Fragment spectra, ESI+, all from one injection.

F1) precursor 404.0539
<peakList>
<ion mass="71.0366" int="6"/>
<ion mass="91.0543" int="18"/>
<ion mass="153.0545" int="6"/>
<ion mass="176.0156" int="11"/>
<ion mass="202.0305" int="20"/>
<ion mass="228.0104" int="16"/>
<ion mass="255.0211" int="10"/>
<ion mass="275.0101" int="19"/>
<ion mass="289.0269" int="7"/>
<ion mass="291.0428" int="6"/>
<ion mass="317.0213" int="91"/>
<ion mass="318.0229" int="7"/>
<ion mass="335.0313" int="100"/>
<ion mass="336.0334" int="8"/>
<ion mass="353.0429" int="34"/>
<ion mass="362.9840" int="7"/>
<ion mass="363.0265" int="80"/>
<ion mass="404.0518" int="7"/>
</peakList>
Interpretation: Small ions: 153.0545 C8H9O3+, 91.0543 C7H7+. Observed at 94 s.

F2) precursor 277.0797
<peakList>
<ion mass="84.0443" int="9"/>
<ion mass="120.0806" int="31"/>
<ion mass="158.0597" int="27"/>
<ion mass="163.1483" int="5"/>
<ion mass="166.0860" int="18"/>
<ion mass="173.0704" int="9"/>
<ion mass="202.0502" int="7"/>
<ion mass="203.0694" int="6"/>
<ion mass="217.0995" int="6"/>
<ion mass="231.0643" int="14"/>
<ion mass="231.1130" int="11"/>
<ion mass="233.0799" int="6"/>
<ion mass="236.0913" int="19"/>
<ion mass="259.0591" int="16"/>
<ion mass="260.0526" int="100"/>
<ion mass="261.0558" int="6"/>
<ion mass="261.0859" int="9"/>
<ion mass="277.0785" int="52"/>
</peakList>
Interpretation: Tentative composition C11H14N2NaO5+. This ion alone may not settle the call. Confidence 0.73. Observed at 167 s.
Annotated peaks: 277.0785 = precursor; 260.0526 = C11H11NNaO5+ loss of NH3; 202.0502 = C11H8NO3+ loss of H6NNaO2; 173.0704 = C10H9N2O+ loss of CH5NaO4; 166.0860 = C9H12NO2+ loss of C2H2NNaO3; 158.0597 = C10H8NO+ loss of CH6NNaO4; 120.0806 = C8H10N+ loss of C3H4NNaO5; 84.0443 = C4H6NO+ loss of C7H8NNaO4

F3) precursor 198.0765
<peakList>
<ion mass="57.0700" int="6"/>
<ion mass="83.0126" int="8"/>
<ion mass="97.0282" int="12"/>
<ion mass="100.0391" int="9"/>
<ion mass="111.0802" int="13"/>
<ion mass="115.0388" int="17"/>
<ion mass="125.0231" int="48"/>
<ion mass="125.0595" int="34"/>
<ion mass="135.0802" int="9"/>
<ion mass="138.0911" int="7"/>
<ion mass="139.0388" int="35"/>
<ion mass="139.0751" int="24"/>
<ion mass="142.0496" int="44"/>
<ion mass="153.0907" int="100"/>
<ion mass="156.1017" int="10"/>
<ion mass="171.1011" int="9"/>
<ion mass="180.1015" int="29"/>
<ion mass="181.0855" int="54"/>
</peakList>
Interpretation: Tentative composition C9H12NO4+. The call may need more than this one scan. Confidence 0.53. Observed at 89 s.
Annotated peaks: 142.0496 = C6H8NO3+ loss of C3H4O; 139.0751 = C8H11O2+ loss of CHNO2; 139.0388 = C7H7O3+ loss of C2H5NO; 125.0595 = C7H9O2+ loss of C2H3NO2; 125.0231 = C6H5O3+ loss of C3H7NO; 115.0388 = C5H7O3+ loss of C4H5NO; 111.0802 = C7H11O+ loss of C2HNO3; 100.0391 = C4H6NO2+ loss of C5H6O2; 97.0282 = C5H5O2+ loss of C4H7NO2; 83.0126 = C4H3O2+ loss of C5H9NO2; 57.0700 = C4H9+ loss of C5H3NO4

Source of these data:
Source: Alternaria
Mass spectrometer: Q Exactive
Study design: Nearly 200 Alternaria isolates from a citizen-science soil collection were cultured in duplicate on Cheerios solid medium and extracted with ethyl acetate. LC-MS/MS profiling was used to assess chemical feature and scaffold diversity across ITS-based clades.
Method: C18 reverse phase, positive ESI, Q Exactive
Time: 3 weeks
Extract: ethyl acetate
Material: fungal culture extract
Dataset: Chemical and Genetic Fungal Diversity
Accession: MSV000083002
